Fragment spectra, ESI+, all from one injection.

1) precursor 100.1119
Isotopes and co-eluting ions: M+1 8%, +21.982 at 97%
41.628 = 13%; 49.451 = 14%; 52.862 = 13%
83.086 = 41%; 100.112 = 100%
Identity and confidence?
Ion formula C6H14N+; adduct and structure open. This scan alone may not settle the call. (p = 0.98). tR 43 s. CE 50.
Assigned peaks: 83.086 = C6H11+ loss of NH3; 100.112 = C6H14N+ (precursor)

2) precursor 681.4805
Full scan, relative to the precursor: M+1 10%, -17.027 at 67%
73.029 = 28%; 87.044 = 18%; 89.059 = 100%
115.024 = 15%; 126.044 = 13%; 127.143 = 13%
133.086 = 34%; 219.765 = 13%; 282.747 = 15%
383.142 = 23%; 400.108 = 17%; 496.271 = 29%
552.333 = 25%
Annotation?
Best ion formula, uncertain: C42H67NO4P+. What was isolated is the M+1 isotope of that ion. tR 44 s. CE 50.

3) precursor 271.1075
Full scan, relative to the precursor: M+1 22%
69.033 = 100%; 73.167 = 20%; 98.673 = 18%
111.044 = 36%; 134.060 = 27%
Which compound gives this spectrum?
Ion formula C15H15N2O3+; adduct and structure open. (p = 0.97). tR 50 s. CE 50.
Assigned peaks: 69.033 = C4H5O+; 111.044 = C6H7O2+ loss of C9H8N2O; 134.060 = C8H8NO+ loss of C7H7NO2

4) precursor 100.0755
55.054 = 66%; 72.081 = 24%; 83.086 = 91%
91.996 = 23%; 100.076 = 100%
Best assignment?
Ion formula C5H10NO+; adduct and structure open. The spectrum may be mixed. tR 67 s. CE 50.

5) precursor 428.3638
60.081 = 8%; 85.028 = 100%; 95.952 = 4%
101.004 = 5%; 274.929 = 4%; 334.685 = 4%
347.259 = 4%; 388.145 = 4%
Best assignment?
Ion formula C25H48NO4+; adduct and structure open. Likely class: Fatty Acyls. What was isolated is the M+2 isotope of that ion. (p = 0.91) The spectrum may be mixed. tR 87 s. CE 50.

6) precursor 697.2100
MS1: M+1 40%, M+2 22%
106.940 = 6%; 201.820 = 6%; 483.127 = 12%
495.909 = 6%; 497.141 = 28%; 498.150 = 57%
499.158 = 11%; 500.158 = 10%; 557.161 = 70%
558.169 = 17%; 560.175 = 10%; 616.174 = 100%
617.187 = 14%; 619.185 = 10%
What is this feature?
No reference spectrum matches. Ranked ion formulas (unconfirmed): C33H38NaO15+ (83% of fragment height). tR 91 s. CE 50.

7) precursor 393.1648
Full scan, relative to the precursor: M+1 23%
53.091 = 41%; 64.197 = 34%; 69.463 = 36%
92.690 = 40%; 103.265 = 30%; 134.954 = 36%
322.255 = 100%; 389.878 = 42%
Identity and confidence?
Best ion formula, uncertain: C19H25N2O7+. This scan alone may not settle the call. Some main peaks are unassigned, so the spectrum may be mixed. tR 92 s. CE 50.

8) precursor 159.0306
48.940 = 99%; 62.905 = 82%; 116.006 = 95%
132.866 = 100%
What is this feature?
Reads as inorganic or metal-containing ion. (p = 0.65). tR 97 s. CE 50.

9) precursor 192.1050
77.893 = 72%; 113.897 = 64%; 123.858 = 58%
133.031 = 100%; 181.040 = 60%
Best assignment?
Best ion formula, uncertain: C8H18NO2S+. Some main peaks are unassigned, so the spectrum may be mixed. tR 172 s. CE 50.

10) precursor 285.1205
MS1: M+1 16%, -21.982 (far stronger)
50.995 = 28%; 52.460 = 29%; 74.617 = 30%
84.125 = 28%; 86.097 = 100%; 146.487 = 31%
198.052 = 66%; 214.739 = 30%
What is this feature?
Ion formula C14H18N2NaO3+; adduct and structure open. This ion alone may not settle the call. (p = 0.98). tR 179 s. CE 50.
Assigned peaks: 86.097 = C5H12N+ loss of C9H6NNaO3; 198.052 = C10H9NNaO2+ loss of C4H9NO

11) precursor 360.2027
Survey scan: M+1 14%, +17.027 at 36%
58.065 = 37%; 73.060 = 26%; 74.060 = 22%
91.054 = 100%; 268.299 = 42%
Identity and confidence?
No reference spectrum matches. No formula scored well. Low-mass fragments fit 91.054 C7H7+, 74.060 C3H8NO+, 58.065 C3H8N+. Often a marker: 91.054 (benzyl or tropylium); isomers are possible. tR 191 s. CE 50.

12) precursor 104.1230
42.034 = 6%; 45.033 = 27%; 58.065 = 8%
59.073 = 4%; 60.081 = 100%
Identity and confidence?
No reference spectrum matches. No formula scored well. The spectrum may be mixed. tR 222 s. CE 50.

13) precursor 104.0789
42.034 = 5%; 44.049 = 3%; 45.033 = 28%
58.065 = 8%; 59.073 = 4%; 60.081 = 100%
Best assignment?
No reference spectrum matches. No formula scored well. The spectrum may be mixed. tR 230 s. CE 50.

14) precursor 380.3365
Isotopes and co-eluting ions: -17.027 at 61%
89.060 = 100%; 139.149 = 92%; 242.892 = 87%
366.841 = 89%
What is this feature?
[M+NH4]+ of C20H42O5; a weak lead is 3,6,9,12-Tetraoxatetracosan-1-ol, CCCCCCCCCCCCOCCOCCOCCOCCO or something close to it. tR 314 s. CE 50.

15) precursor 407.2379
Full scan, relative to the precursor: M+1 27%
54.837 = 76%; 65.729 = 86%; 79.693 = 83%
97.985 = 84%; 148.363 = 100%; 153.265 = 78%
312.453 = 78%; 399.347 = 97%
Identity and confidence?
Ion formula C18H35N2O8+; adduct and structure open. This scan alone may not settle the call. Some main peaks are unassigned, so the spectrum may be mixed. tR 317 s. CE 50.

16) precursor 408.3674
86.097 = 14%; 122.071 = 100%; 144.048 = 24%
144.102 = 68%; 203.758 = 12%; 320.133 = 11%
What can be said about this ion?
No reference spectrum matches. No formula scored well. Low-mass fragments fit 144.102 C7H14NO2+, 122.071 C6H8N3+, 86.097 C5H12N+. The spectrum may be mixed. tR 338 s. CE 50.

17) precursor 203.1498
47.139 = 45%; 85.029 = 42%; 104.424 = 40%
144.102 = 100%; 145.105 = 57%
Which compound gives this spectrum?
[M+H]+ of C8H18N4O2; a weak lead is Arginine ethyl ester, CCOC(=O)C(N)CCCNC(=N)N or something close to it. Some main peaks are unassigned, so the spectrum may be mixed. The spectrum may be mixed. tR 346 s. CE 50.

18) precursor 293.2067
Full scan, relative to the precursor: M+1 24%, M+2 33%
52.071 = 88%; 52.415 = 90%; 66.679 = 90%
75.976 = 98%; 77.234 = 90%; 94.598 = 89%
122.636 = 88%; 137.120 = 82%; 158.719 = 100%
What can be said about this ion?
Best ion formula, uncertain: C13H29N2O5+. This ion alone may not settle the call. Some main peaks are unassigned, so the spectrum may be mixed. tR 355 s. CE 50.

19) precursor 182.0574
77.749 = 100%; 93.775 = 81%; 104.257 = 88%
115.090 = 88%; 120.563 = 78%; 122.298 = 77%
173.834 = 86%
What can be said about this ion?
Ion formula C5H13NO4P+; adduct and structure open. This scan alone may not settle the call. Some main peaks are unassigned, so the spectrum may be mixed. The spectrum may be mixed. tR 361 s. CE 50.

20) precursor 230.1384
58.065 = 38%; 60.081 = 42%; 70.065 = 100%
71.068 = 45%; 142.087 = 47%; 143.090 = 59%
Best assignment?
Best ion formula, uncertain: C11H20NO4+. This scan alone may not settle the call. (p = 0.78) The spectrum may be mixed. tR 406 s. CE 50.
Assigned peaks: 58.065 = C3H8N+ loss of C8H12O4; 60.081 = C3H10N+ loss of C8H10O4; 70.065 = C4H8N+ loss of C7H12O4; 142.087 = C7H12NO2+ loss of C4H8O2

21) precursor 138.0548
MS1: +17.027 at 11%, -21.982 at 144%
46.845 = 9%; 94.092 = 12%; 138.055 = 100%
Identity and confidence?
Ion formula C7H8NO2+; adduct and structure open. This scan alone may not settle the call. tR 406 s. CE 50.

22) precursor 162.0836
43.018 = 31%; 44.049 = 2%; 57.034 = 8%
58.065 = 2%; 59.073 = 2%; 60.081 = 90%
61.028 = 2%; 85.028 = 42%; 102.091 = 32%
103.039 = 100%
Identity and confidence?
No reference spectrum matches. No formula scored well. Low-mass fragments fit 102.091 C5H12NO+. The spectrum may be mixed. tR 451 s. CE 50.

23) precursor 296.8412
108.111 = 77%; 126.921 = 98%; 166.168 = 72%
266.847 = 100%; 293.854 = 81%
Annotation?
Reads as inorganic or metal-containing ion. (p = 0.65). tR 465 s. CE 50.

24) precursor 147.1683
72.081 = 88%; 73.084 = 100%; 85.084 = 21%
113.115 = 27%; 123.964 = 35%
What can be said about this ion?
Ion formula C7H20N3+; adduct and structure open. What was isolated is the M+1 isotope of that ion. tR 478 s. CE 50.

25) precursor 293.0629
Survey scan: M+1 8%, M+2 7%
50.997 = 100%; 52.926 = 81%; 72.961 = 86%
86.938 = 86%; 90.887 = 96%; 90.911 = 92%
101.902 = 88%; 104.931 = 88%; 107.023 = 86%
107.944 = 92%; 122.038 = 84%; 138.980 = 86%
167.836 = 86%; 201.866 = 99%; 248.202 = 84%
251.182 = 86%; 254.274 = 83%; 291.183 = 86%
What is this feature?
Reads as inorganic or metal-containing ion. (p = 0.65). tR 487 s. CE 50.

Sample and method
Sample origin: Homo sapiens (uninfected)
Instrument: Thermo Orbitrap Exploris 240
Dose: 41 µM
Time: 12 h
Health: uninfected
Material: red blood cells
Sample: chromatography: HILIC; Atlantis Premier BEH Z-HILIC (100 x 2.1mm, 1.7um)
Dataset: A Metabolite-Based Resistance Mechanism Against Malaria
